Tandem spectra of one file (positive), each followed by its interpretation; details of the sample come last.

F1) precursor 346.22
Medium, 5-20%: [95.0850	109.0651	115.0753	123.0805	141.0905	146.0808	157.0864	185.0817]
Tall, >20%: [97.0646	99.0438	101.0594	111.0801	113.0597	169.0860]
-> Small ions: 146.0808 C6H12NO3+, 109.0651 C7H9O+, 95.0850 C7H11+. Formula: undetermined. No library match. Eluted at 185 s.

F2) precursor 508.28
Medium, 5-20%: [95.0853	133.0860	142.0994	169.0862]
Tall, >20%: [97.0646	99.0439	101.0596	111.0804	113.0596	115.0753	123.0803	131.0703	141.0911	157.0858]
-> Small ions: 95.0853 C7H11+. Formula: undetermined. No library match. Eluted at 186 s.

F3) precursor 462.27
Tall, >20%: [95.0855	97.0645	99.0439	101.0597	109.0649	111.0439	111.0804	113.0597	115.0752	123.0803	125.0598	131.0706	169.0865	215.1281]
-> Small ions: 131.0706 C6H11O3+, 95.0855 C7H11+. Formula: undetermined. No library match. Eluted at 188 s.

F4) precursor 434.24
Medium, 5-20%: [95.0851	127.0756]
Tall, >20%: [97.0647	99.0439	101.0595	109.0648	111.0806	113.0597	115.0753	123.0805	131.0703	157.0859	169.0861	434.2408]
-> Small ions: 127.0756 C7H11O2+, 111.0806 C7H11O+, 95.0851 C7H11+. Formula: undetermined. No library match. Eluted at 189 s.

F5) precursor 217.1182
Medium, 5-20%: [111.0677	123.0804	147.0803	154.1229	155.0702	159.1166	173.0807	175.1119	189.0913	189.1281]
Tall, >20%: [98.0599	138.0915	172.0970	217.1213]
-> Small ions: 154.1229 C9H16NO+, 138.0915 C8H12NO+. Formula: undetermined. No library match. Eluted at 191 s.

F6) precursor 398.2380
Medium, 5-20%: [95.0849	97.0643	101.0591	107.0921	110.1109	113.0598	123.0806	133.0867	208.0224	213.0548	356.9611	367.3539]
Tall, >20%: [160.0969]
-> Small ions: 160.0969 C7H14NO3+, 133.0867 C6H13O3+, 123.0806 C8H11O+, 95.0849 C7H11+. Formula: undetermined. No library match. Eluted at 192 s.

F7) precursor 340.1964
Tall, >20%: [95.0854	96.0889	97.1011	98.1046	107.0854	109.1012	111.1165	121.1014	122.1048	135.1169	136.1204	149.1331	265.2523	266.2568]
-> Small ions: 149.1331 C11H17+, 135.1169 C10H15+, 121.1014 C9H13+, 111.1165 C8H15+, 109.1012 C8H13+, 107.0854 C8H11+, 97.1011 C7H13+, 95.0854 C7H11+. Formula: undetermined. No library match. Eluted at 193 s.

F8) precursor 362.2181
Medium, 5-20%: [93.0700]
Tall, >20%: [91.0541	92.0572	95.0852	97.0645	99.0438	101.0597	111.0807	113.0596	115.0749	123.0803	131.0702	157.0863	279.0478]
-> Small ions: 157.0863 C8H13O3+, 111.0807 C7H11O+, 95.0852 C7H11+, 93.0700 C7H9+, 91.0541 C7H7+. Commonly read as 91.0541 (benzyl or tropylium), though other structures fit. Formula: undetermined. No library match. Eluted at 202 s.

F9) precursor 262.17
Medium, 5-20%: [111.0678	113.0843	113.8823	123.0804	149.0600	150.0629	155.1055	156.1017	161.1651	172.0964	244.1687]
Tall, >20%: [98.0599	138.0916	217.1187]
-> Small ions: 161.1651 C8H21N2O+. Formula: undetermined. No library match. Eluted at 202 s.

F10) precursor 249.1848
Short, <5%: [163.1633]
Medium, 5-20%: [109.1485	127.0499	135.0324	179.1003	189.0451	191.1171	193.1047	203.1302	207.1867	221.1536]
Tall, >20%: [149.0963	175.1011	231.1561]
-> Small ions: 149.0963 C10H13O+. Formula: undetermined. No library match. Eluted at 219 s.

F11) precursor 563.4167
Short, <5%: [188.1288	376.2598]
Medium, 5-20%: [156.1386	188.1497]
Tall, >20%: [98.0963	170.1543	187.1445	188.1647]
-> Small ions: 170.1543 C10H20NO+, 156.1386 C9H18NO+, 98.0963 C6H12N+. Formula: undetermined. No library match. Eluted at 219 s.

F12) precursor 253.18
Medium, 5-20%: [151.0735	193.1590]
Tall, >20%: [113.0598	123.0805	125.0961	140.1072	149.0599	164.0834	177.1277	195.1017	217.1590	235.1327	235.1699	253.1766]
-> Formula: undetermined. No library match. Eluted at 224 s.

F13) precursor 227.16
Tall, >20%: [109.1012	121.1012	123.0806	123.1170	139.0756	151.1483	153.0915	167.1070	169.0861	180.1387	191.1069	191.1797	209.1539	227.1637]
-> Formula: undetermined. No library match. Eluted at 225 s.

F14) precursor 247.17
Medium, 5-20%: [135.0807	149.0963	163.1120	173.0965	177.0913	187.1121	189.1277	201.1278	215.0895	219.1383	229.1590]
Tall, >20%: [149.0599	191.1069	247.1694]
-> Small ions: 163.1120 C11H15O+, 149.0963 C10H13O+, 135.0807 C9H11O+. Formula: undetermined. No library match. Eluted at 226 s.

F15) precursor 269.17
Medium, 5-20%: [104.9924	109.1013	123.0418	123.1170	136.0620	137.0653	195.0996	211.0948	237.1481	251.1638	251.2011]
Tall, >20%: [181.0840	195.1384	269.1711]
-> Small ions: 123.1170 C9H15+, 109.1013 C8H13+. Formula: undetermined. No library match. Eluted at 227 s.

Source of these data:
Sample origin: Homo sapiens
Mass spectrometer: LTQ Orbitrap Velos
Extract: MPLEx chloroform phase (lipids)
Method: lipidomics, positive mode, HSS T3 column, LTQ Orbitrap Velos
Treatment: mock infection
Material: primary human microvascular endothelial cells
Time: 36 h
Project: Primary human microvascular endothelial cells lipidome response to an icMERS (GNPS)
Keywords: omics, lipidomics, MERS-CoV
